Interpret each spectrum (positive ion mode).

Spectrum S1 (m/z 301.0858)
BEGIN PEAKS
301.0853(319) = precursor
222.0583(64) = C11H12NO2S+ loss of CH5NO3
206.0639(47) = C11H12NOS+ loss of CH5NO4
197.1292(46) = C10H17N2O2+
185.1290(255) = C9H17N2O2+
185.0465(56)
184.0432(670) = C8H10NO2S+
158.1372(45)
158.1179(82)
157.1338(949)
156.1387(54)
142.0866(50) = C7H12NO2+
133.0863(94) = C6H13O3+
130.0866(107) = C6H12NO2+
129.1027(54) = C6H13N2O+
126.0555(63) = C6H8NO2+
120.0812(43) = C8H10N+
118.0864(64) = C5H12NO2+
116.0709(600) = C5H10NO2+
114.1028(198)
97.0761(45) = C5H9N2+
89.0599(172) = C4H9O2+
86.0966(999) = C5H12N+
84.0810(422) = C5H10N+
84.0446(80) = C4H6NO+
83.0494(64) = C5H7O+
72.0811(295) = C4H10N+
70.0655(201) = C4H8N+
END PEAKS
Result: Ion C12H17N2O5S+, likely [M+H]+ of C12H16N2O5S; structure open. Class: Carboxylic acids and derivatives. Eluted at 115 s.

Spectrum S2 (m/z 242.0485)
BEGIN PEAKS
242.0486(48) = precursor
226.1079(53)
225.1238(56)
225.0757(75)
224.1396(158)
224.0380(124) = C10H10NO3S+ loss of H2O
223.0607(57)
198.1133(108)
197.1292(384)
197.0816(100)
196.0432(48) = C9H10NO2S+ loss of CH2O2
183.0314(88)
182.0275(999) = C8H8NO2S+ loss of C2H4O2
180.1023(158)
179.0709(60) = C10H11O3+ loss of HNOS
154.0324(197) = C7H8NOS+ loss of C3H4O3
148.0760(66) = C9H10NO+ loss of CH2O3S
129.1026(67)
129.0662(107)
120.0812(63) = C8H10N+
114.0552(85) = C5H8NO2+
105.0702(83) = C8H9+
86.0966(272)
86.0602(69) = C4H8NO+
84.0810(293)
84.0446(129) = C4H6NO+
72.0811(56)
70.0655(185) = C4H8N+
END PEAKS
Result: Ion C10H12NO4S+, likely [M+H]+ of C10H11NO4S; structure open. A better scan would help confirm this. Eluted at 116 s.
Chance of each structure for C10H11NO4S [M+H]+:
  2-(5-acetamido-2-hydroxyphenyl)sulfanylacetic acid, CC(=O)Nc1ccc(O)c(SCC(=O)O)c1, p=40%
  none of these, p=60%

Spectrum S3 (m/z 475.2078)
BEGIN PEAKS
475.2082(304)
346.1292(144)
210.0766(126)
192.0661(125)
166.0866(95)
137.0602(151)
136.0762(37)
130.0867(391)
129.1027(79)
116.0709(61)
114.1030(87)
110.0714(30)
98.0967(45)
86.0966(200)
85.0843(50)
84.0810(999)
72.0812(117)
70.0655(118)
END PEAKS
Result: Tentative formulas, best first: C24H31N2O8+ (score 0.58, explains 87%). Under C24H31N2O8+: fragments: 346.1292 C18H20NO6+, 210.0766 C10H12NO4+, 192.0661 C10H10NO3+, 166.0866 C9H12NO2+, 137.0602 C8H9O2+, 130.0867 C6H12NO2+, 129.1027 C6H13N2O+, 116.0709 C5H10NO2+, 98.0967 C6H12N+, 86.0966 C5H12N+, 84.0810 C5H10N+, 72.0812 C4H10N+, 70.0655 C4H8N+. Eluted at 124 s.

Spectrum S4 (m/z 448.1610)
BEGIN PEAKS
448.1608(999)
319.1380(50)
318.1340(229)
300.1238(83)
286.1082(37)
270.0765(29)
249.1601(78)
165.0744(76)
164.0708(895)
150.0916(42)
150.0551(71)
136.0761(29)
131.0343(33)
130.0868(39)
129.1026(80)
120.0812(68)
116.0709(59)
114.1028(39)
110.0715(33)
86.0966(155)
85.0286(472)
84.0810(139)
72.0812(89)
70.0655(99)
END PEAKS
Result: By mass alone: 129.1026 C6H13N2O+, 120.0812 C8H10N+, 116.0709 C5H10NO2+, 86.0966 C5H12N+, 85.0286 C4H5O2+, 84.0810 C5H10N+, 72.0812 C4H10N+, 70.0655 C4H8N+. Eluted at 125 s.

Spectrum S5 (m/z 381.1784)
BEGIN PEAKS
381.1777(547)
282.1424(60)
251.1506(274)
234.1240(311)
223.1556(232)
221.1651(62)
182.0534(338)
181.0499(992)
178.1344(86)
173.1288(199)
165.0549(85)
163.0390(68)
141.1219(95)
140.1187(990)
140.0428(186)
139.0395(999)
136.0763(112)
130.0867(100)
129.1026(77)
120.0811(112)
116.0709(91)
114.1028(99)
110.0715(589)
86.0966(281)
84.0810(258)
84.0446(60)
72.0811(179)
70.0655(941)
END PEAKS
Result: By mass alone: 173.1288 C8H17N2O2+, 140.1187 C7H14N3+, 139.0395 C7H7O3+, 136.0763 C8H10NO+, 130.0867 C6H12NO2+, 129.1026 C6H13N2O+, 120.0811 C8H10N+, 116.0709 C5H10NO2+, 114.1028 C5H12N3+, 110.0715 C5H8N3+, 86.0966 C5H12N+, 84.0810 C5H10N+, 84.0446 C4H6NO+, 72.0811 C4H10N+, 70.0655 C4H8N+. Eluted at 125 s.

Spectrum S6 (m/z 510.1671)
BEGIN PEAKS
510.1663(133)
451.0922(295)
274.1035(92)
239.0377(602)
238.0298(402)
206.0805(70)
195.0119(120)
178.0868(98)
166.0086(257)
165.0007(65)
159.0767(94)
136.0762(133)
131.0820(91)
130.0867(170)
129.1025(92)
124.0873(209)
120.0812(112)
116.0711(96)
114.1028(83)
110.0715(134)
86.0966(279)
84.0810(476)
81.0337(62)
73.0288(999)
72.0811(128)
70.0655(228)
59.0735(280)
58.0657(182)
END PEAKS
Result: Tentative formulas, best first: C29H24N3O6+ (score 0.09, explains 91%). By mass alone: 159.0767 C6H11N2O3+, 136.0762 C8H10NO+, 131.0820 C5H11N2O2+, 130.0867 C6H12NO2+, 129.1025 C6H13N2O+, 124.0873 C6H10N3+, 120.0812 C8H10N+, 116.0711 C5H10NO2+, 114.1028 C5H12N3+, 110.0715 C5H8N3+, 86.0966 C5H12N+, 84.0810 C5H10N+, 81.0337 C5H5O+, 73.0288 C3H5O2+, 72.0811 C4H10N+, 70.0655 C4H8N+, 58.0657 C3H8N+. Eluted at 127 s.

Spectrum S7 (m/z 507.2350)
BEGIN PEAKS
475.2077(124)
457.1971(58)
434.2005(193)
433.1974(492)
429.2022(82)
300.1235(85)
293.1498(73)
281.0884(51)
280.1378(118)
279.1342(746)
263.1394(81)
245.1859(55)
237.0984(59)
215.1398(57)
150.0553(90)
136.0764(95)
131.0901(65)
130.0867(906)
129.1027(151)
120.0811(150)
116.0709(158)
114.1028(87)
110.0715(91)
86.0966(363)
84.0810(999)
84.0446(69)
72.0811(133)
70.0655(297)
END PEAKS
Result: By mass alone: 136.0764 C8H10NO+, 130.0867 C6H12NO2+, 129.1027 C6H13N2O+, 120.0811 C8H10N+, 116.0709 C5H10NO2+, 114.1028 C5H12N3+, 110.0715 C5H8N3+, 86.0966 C5H12N+, 84.0810 C5H10N+, 84.0446 C4H6NO+, 72.0811 C4H10N+, 70.0655 C4H8N+. Eluted at 128 s.

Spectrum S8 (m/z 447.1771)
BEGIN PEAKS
447.1766(865) = precursor
430.1490(259) = C22H24NO8+ loss of NH3
404.1900(112)
403.1864(438) = C21H27N2O6+ loss of CO2
332.1492(429) = C18H22NO5+
318.1334(177) = C17H20NO5+
225.0762(102) = C11H13O5+
201.1243(103) = C9H17N2O3+
178.0867(437) = C10H12NO2+
173.1288(120) = C8H17N2O2+
164.0707(108) = C9H10NO2+
136.0761(146) = C8H10NO+
130.0868(211) = C6H12NO2+
130.0504(186) = C5H8NO3+
129.1025(247) = C6H13N2O+
120.0811(229) = C8H10N+
116.0709(336) = C5H10NO2+
114.1029(228)
110.0716(199)
102.0551(162) = C4H8NO2+
86.0966(999) = C5H12N+
84.0810(660) = C5H10N+
84.0446(217) = C4H6NO+
81.0337(122) = C5H5O+
74.0604(109) = C3H8NO+
72.0812(557) = C4H10N+
72.0448(139) = C3H6NO+
70.0655(719) = C4H8N+
END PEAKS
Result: Best ion formula, uncertain: C22H27N2O8+. This spectrum alone may not be enough to confirm it. Eluted at 131 s.

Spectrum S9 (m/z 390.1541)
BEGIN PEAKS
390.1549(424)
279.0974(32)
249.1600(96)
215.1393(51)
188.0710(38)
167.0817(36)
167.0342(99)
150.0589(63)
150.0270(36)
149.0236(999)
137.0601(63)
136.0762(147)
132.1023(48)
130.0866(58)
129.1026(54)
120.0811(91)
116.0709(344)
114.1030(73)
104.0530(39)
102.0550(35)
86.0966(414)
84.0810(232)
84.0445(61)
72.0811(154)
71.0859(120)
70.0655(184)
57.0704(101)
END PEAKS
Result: By mass alone: 137.0601 C8H9O2+, 136.0762 C8H10NO+, 130.0866 C6H12NO2+, 129.1026 C6H13N2O+, 120.0811 C8H10N+, 116.0709 C5H10NO2+, 114.1030 C5H12N3+, 86.0966 C5H12N+, 84.0810 C5H10N+, 84.0445 C4H6NO+, 72.0811 C4H10N+, 71.0859 C5H11+, 70.0655 C4H8N+, 57.0704 C4H9+. Eluted at 131 s.

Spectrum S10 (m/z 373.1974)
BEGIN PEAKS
342.1744(155)
341.1710(734) = C16H25N2O6+ loss of CH4O
329.1345(223) = C14H21N2O7+ loss of C3H8
323.1604(98) = C16H23N2O5+ loss of CH6O2
300.1635(65)
299.1604(510) = C14H23N2O5+ loss of C3H6O2
297.1811(219) = C15H25N2O4+ loss of C2H4O3
281.1498(270) = C14H21N2O4+ loss of C3H8O3
279.0978(238)
269.1497(49) = C13H21N2O4+
255.1706(60) = C13H23N2O3+
252.1429(45)
251.1392(269) = C13H19N2O3+
226.1635(136)
225.1599(999) = C12H21N2O2+
165.0549(191) = C9H9O3+
152.0709(53) = C8H10NO2+
139.0394(48) = C7H7O3+
130.0867(314) = C6H12NO2+
129.1026(166) = C6H13N2O+
116.0709(61) = C5H10NO2+
111.0442(46) = C6H7O2+
96.0809(124) = C6H10N+
86.0966(280) = C5H12N+
84.0809(441) = C5H10N+
84.0446(50) = C4H6NO+
72.0811(315) = C4H10N+
70.0655(85) = C4H8N+
END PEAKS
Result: Best ion formula, uncertain: C17H29N2O7+. Eluted at 134 s.

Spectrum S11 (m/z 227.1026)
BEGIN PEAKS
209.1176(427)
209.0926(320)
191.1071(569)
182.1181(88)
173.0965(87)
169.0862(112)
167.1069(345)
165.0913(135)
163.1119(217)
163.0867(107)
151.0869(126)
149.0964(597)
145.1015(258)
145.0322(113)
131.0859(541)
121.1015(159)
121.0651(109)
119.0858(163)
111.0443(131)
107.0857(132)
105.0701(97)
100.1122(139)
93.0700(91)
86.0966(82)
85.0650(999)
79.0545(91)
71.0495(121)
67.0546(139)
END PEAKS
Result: Best ion formula, uncertain: C10H15N2O4+. Eluted at 135 s.

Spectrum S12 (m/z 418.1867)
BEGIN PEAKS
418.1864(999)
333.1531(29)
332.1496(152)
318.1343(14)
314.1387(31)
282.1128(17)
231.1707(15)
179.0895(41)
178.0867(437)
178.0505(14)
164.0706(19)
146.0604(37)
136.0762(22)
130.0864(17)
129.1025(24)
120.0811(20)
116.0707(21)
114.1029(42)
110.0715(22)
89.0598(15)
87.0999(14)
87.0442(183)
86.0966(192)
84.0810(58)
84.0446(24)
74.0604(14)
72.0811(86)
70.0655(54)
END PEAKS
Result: By mass alone: 129.1025 C6H13N2O+, 114.1029 C5H12N3+, 87.0442 C4H7O2+, 86.0966 C5H12N+, 84.0810 C5H10N+, 84.0446 C4H6NO+, 72.0811 C4H10N+, 70.0655 C4H8N+. Eluted at 136 s.

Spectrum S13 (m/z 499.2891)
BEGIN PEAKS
384.2241(231) = C17H30N5O5+
366.2143(109) = C17H28N5O4+
339.2032(206) = C16H27N4O4+
338.2185(117)
285.1560(275) = C12H21N4O4+
267.1458(156) = C12H19N4O3+
228.1346(220) = C10H18N3O3+
215.1392(168) = C10H19N2O3+
211.1082(203) = C10H15N2O3+
210.1243(104) = C10H16N3O2+
201.1240(80) = C9H17N2O3+
200.1400(237) = C9H18N3O2+
183.1133(257) = C9H15N2O2+
182.1293(273) = C9H16N3O+
136.0761(124) = C8H10NO+
130.0867(96) = C6H12NO2+
129.1026(421) = C6H13N2O+
129.0662(72) = C5H9N2O2+
120.0811(109) = C8H10N+
116.0709(454) = C5H10NO2+
114.1029(285) = C5H12N3+
110.0716(173) = C5H8N3+
101.0712(147) = C4H9N2O+
86.0966(403) = C5H12N+
84.0810(298) = C5H10N+
84.0446(149) = C4H6NO+
72.0812(999) = C4H10N+
70.0655(463) = C4H8N+
END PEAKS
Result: Ion C22H39N6O7+, likely [M+H]+ of C22H38N6O7; structure open. Eluted at 137 s.
Chance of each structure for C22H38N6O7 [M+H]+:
  CC(C)C(NC(=O)C(N)CCC(N)=O)C(=O)NCC(=O)NC(C(=O)N1CCCC1C(=O)O)C(C)C (in silico), p=11%
  none of these, p=89%

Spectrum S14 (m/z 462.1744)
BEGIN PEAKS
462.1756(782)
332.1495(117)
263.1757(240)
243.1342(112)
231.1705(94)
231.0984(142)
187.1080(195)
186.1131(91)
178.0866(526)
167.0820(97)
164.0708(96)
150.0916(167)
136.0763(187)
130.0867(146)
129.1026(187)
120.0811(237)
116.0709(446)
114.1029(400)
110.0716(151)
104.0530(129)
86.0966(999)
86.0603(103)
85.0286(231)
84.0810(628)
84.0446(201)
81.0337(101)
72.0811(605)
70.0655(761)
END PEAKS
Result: By mass alone: 167.0820 C8H11N2O2+, 150.0916 C9H12NO+, 136.0763 C8H10NO+, 130.0867 C6H12NO2+, 129.1026 C6H13N2O+, 120.0811 C8H10N+, 116.0709 C5H10NO2+, 114.1029 C5H12N3+, 110.0716 C5H8N3+, 86.0966 C5H12N+, 86.0603 C4H8NO+, 85.0286 C4H5O2+, 84.0810 C5H10N+, 84.0446 C4H6NO+, 81.0337 C5H5O+, 72.0811 C4H10N+, 70.0655 C4H8N+. Eluted at 140 s.

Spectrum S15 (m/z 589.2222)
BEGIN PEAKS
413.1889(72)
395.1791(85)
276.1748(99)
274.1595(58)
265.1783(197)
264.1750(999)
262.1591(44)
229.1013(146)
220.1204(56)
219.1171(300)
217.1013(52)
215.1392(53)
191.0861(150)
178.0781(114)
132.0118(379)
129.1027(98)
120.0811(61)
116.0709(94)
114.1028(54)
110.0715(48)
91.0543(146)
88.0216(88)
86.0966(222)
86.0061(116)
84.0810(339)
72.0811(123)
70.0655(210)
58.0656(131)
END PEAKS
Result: Tentative formulas, best first: C29H37N2O9S+ (score 0.30, explains 95%). By mass alone: 129.1027 C6H13N2O+, 120.0811 C8H10N+, 116.0709 C5H10NO2+, 114.1028 C5H12N3+, 91.0543 C7H7+, 86.0966 C5H12N+, 84.0810 C5H10N+, 72.0811 C4H10N+, 70.0655 C4H8N+, 58.0656 C3H8N+. Eluted at 140 s.

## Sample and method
Source: Homo sapiens
MS platform: Q Exactive
Preparation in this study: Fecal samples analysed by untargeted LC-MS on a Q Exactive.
Clinical group: inflammatory bowel disease
Material: feces
Project: IBD Stool Samples Metabolomics
Keywords: metabolomics, LCMS, Untargeted Metabolomics, Stool
